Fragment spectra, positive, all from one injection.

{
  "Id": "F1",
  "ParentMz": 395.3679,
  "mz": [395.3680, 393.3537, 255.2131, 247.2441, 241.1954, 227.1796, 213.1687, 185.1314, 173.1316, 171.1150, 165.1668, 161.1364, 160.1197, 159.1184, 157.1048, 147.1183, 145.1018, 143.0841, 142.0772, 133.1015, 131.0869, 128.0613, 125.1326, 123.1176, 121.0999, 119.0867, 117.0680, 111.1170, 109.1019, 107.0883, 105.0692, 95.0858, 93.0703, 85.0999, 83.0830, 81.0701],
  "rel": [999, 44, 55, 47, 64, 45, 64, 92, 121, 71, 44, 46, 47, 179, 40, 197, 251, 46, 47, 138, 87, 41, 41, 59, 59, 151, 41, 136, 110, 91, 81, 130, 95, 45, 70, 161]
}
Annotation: Best ion formula, uncertain: C29H47+. RT = 8.1 min

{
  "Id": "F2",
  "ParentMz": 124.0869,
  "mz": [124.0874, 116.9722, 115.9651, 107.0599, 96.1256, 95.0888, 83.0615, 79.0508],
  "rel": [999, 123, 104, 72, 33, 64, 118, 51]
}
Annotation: The ion is C6H10N3+. A better scan would help confirm this. RT = 8.2 min

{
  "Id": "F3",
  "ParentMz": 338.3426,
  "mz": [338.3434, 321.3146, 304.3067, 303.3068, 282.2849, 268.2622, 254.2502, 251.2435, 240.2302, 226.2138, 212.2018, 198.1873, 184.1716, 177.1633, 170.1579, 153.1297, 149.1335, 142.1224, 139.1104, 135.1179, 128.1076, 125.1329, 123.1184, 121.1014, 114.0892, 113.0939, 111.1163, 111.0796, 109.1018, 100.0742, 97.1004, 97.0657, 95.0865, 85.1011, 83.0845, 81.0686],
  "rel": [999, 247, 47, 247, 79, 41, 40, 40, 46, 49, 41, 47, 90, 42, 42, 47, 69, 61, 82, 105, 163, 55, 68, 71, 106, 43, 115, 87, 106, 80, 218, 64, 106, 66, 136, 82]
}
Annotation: The ion is C22H44NO+. A better scan would help confirm this. RT = 8.1 min

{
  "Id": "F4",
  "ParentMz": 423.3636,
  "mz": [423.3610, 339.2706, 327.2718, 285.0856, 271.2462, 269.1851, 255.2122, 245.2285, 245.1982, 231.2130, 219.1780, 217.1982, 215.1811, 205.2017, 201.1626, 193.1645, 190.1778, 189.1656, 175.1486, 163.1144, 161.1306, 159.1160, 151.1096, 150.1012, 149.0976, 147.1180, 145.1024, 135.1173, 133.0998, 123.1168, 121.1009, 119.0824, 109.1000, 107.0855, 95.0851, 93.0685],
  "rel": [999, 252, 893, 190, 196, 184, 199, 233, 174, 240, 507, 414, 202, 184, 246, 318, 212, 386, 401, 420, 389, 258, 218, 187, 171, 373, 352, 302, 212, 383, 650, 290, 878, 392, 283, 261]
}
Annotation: Best ion formula, uncertain: C30H47O+. RT = 8.1 min

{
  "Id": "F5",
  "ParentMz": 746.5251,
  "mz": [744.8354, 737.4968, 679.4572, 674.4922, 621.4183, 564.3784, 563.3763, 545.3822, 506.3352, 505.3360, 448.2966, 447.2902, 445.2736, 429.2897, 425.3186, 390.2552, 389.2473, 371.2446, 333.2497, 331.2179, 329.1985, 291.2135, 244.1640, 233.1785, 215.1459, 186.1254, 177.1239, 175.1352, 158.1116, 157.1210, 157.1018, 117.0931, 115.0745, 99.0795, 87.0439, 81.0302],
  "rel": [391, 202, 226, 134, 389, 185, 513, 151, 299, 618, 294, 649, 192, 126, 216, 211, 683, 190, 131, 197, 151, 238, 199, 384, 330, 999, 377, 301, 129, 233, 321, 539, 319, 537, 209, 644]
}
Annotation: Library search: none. No confident formula. By mass alone: 157.1018 C12H13+, 87.0439 C4H7O2+. RT = 8.2 min

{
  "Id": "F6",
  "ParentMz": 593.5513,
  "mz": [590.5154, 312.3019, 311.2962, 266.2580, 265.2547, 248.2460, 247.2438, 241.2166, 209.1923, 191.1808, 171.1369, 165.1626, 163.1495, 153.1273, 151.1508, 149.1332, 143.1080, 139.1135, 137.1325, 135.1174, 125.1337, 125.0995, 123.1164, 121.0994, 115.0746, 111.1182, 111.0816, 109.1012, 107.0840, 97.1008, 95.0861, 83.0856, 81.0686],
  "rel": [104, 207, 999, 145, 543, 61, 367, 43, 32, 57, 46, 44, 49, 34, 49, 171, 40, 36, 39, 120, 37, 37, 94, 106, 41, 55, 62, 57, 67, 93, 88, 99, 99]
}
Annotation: Best ion formula, uncertain: C38H73O4+. A better scan would help confirm this. RT = 8.4 min

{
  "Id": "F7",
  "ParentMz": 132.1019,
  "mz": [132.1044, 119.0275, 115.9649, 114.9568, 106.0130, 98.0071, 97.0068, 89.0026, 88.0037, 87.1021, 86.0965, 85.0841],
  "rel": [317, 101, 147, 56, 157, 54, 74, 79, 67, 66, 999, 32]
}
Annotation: [M+H]+ of C6H13NO2; a weak lead is Leucine, CC(C)CC(N)C(=O)O or something close to it. Class: Carboxylic acids and derivatives. (p = 0.52). RT = 8.2 min.
Fragment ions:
  86.0965 C5H12N+ (loss of CH2O2)
Ranked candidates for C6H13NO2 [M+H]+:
  0.52 Leucine, CC(C)CC(N)C(=O)O
  0.07 Isoleucine, CCC(C)C(N)C(=O)O
  0.41 none of these

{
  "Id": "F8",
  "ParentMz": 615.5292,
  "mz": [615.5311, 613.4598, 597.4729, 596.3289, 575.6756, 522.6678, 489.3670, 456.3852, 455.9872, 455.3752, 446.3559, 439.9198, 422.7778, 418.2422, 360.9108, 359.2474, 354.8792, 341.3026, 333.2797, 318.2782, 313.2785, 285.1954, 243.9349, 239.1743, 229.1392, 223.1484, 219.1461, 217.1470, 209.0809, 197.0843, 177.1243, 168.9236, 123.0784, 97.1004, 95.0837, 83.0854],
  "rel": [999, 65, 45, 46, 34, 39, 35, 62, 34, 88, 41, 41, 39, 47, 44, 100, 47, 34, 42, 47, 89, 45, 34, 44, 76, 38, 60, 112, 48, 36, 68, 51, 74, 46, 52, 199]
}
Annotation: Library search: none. No confident formula. By mass alone: 83.0854 C6H11+. RT = 8.1 min

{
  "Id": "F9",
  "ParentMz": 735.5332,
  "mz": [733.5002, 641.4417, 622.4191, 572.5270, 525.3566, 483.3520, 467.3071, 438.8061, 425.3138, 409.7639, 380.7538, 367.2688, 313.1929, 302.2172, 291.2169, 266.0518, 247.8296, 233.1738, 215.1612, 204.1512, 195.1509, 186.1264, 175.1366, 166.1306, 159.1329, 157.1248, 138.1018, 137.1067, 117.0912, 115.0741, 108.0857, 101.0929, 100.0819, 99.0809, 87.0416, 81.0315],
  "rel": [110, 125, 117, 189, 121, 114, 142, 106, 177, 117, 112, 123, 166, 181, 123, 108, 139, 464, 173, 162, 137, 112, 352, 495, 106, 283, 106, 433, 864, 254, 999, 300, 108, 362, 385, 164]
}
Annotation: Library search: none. No confident formula. By mass alone: 117.0912 C6H13O2+, 99.0809 C6H11O+. RT = 8.2 min

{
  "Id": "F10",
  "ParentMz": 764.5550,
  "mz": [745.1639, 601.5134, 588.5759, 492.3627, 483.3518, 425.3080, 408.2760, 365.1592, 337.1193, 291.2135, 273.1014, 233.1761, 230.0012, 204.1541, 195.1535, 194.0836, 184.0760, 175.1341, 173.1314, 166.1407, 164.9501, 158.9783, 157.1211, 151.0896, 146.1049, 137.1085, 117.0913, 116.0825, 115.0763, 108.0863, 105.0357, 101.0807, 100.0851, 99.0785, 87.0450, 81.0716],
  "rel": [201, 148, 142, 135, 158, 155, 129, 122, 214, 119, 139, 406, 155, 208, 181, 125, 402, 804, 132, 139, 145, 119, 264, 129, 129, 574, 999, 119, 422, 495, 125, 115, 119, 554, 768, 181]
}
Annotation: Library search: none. No confident formula. By mass alone: 117.0913 C6H13O2+. RT = 8.4 min

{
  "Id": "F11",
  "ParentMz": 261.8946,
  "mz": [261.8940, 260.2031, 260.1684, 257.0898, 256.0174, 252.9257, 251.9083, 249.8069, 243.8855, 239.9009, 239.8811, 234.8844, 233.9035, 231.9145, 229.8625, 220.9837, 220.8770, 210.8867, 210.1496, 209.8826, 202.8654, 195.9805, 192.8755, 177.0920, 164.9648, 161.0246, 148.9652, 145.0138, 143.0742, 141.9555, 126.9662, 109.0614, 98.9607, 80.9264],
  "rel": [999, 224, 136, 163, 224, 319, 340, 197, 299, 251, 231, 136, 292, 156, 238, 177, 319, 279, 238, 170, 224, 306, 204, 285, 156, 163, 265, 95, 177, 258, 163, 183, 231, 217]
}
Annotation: Reads as inorganic or metal-containing ion. (p = 0.65). RT = 8.4 min

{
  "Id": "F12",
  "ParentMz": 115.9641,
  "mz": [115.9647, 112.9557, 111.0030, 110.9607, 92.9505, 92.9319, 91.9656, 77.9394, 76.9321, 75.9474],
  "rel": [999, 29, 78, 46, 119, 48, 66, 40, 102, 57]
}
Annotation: Reads as inorganic or metal-containing ion. (p = 0.65). RT = 8.2 min

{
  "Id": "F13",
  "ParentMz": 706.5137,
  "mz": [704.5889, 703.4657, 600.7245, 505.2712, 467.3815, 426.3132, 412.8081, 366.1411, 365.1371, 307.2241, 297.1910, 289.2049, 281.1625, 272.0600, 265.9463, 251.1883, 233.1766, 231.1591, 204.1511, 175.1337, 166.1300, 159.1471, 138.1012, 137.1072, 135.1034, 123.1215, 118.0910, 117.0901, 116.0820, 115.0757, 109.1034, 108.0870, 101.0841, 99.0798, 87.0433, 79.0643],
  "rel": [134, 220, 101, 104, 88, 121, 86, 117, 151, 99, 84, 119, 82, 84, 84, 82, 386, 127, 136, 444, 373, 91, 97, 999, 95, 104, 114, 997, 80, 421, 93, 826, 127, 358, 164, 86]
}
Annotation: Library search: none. No confident formula. By mass alone: 137.1072 C8H13N2+, 115.0757 C6H11O2+. RT = 8.1 min

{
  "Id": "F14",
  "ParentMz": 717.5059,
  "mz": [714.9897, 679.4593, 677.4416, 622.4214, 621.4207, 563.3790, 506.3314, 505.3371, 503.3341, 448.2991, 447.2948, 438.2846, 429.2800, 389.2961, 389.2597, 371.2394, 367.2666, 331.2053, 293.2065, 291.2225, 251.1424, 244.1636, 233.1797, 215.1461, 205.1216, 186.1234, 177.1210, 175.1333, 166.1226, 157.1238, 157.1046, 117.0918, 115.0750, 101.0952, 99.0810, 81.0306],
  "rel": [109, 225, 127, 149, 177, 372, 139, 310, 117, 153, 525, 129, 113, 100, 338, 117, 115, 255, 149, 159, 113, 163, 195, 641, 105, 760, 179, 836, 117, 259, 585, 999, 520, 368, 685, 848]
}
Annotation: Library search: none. No confident formula. By mass alone: 117.0918 C6H13O2+, 99.0810 C6H11O+. RT = 8.1 min

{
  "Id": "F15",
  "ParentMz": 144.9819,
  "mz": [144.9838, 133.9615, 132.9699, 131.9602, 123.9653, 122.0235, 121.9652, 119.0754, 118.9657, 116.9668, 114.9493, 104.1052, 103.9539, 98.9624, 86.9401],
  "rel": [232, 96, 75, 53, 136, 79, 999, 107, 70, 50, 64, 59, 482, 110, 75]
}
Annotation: Reads as inorganic or metal-containing ion. (p = 0.80). RT = 8.3 min

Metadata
Species: Homo sapiens
MS platform: maXis
Preparation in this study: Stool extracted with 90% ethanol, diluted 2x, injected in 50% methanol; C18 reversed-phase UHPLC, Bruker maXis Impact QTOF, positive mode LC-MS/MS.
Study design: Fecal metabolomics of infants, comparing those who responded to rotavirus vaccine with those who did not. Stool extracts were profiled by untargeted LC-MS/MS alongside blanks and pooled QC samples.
Material: stool
Cesarean delivery: Yes
Clinical group: rotavirus vaccine responder
Extract: 90% ethanol
Treatment: antibiotic use: <1 week
Title: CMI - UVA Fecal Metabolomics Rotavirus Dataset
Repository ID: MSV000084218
